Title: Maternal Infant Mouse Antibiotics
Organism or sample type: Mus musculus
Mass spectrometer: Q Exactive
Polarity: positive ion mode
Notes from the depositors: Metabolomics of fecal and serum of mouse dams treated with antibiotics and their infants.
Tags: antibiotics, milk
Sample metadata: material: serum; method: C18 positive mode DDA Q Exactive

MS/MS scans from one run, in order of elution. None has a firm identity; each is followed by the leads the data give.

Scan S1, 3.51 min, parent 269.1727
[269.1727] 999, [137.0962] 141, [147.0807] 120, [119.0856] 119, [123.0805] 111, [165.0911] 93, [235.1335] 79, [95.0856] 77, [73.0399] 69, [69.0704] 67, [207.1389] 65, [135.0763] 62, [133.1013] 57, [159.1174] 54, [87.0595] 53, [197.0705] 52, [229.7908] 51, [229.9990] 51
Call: The ion is C13H26NaO4+. This ion alone may not settle the call.

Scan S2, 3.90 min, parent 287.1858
[90.9768] 999, [137.0963] 643 (C9H13O+), [95.0857] 532 (C7H11+), [165.0912] 403, [220.9350] 275, [185.0813] 235 (C9H13O4+), [269.1751] 228 (C15H25O4+), [271.1546] 190 (C14H23O5+), [109.1013] 182 (C8H13+), [155.1068] 177 (C9H15O2+), [119.0857] 174 (C9H11+), [69.0703] 127 (C5H9+), [183.1019] 125 (C10H15O3+), [143.0704] 118 (C7H11O3+), [208.8837] 99, [67.0547] 95 (C5H7+), [93.0701] 95 (C7H9+), [264.8729] 89
Call: Ion C15H27O5+, likely [M+H]+ of C15H26O5; structure open.

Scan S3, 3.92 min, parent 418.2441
[215.1282] 999 (C11H19O4+), [255.1595] 243 (C14H23O4+), [111.0442] 242 (C6H7O2+), [69.0703] 211 (C5H9+), [151.0756] 171 (C9H11O2+), [216.1314] 164, [383.2068] 163 (C20H31O7+), [201.1123] 152 (C10H17O4+), [187.0966] 143 (C9H15O4+), [115.0390] 133 (C5H7O3+), [129.0547] 123 (C6H9O3+), [123.0806] 122 (C8H11O+), [101.0598] 97 (C5H9O2+), [91.8915] 87, [71.0859] 81 (C5H11+), [87.0443] 76 (C4H7O2+), [57.0704] 71 (C4H9+), [169.0860] 63 (C9H13O3+)
Call: Likely (AA-BD)2 cylic, O=C1CCCCC(=O)OCCCCOC(=O)CCCCC(=O)OCCCCO1 or a close isomer (C20H32O8, [M+NH4]+).
Possible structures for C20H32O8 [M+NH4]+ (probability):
  (AA-BD)2 cylic, O=C1CCCCC(=O)OCCCCOC(=O)CCCCC(=O)OCCCCO1: 0.20
  something else: 0.80

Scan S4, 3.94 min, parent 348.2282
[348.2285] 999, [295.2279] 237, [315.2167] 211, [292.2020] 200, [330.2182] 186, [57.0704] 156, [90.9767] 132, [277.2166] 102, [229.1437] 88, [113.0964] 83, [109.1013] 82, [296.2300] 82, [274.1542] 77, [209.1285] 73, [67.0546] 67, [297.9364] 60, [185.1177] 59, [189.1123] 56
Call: Neutral losses: H2O to 330.2182. Small ions: 113.0964 C7H13O+, 109.1013 C8H13+, 67.0546 C5H7+, 57.0704 C4H9+. No confident formula. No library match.

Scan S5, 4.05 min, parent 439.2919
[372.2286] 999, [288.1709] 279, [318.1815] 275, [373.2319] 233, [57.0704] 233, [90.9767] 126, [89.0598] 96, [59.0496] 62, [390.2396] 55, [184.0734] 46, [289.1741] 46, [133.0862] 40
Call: Small ions: 89.0598 C4H9O2+, 59.0496 C3H7O+, 57.0704 C4H9+. Candidate ion formulas, none certain: C22H39N4O5+ 0.08. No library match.

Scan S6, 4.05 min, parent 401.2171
[255.1593] 999 (C14H23O4+), [123.0807] 296 (C8H11O+), [187.0962] 268 (C9H15O4+), [151.0756] 224 (C9H11O2+), [256.1625] 219, [169.0859] 132 (C9H13O3+), [229.1440] 124 (C12H21O4+), [111.0442] 122 (C6H7O2+), [215.1277] 119 (C11H19O4+), [95.0856] 116 (C7H11+), [141.0910] 116 (C8H13O2+), [90.9769] 83, [81.0700] 82 (C6H9+), [241.1441] 78 (C13H21O4+), [91.8923] 77, [248.7338] 75, [309.7190] 64, [292.2012] 63
Call: Tentative composition C20H33O8+.

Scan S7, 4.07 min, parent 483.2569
[483.2572] 999 (precursor), [89.0599] 184 (C4H9O2+), [59.0497] 142 (C3H7O+), [133.0861] 72 (C6H13O3+), [64.9778] 52, [103.0754] 49 (C5H11O2+), [57.0341] 40 (C3H5O+), [424.0640] 40, [400.1851] 40, [480.3059] 39, [237.9114] 38, [90.9767] 38, [202.9439] 36 (C3NaO9+), [301.1810] 36, [162.0170] 34, [384.9994] 33, [183.7886] 32, [87.0442] 31 (C4H7O2+)
Call: Ion C23H40NaO9+, likely [M+Na]+ of C23H40O9; structure open. This ion alone may not settle the call.

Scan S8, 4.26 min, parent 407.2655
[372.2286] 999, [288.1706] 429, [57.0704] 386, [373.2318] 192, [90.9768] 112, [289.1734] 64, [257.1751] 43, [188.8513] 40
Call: Neutral losses: H2O + NH3 to 372.2286. Small ions: 57.0704 C4H9+. Candidate ion formulas, none certain: C21H35N4O4+ 0.38. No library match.
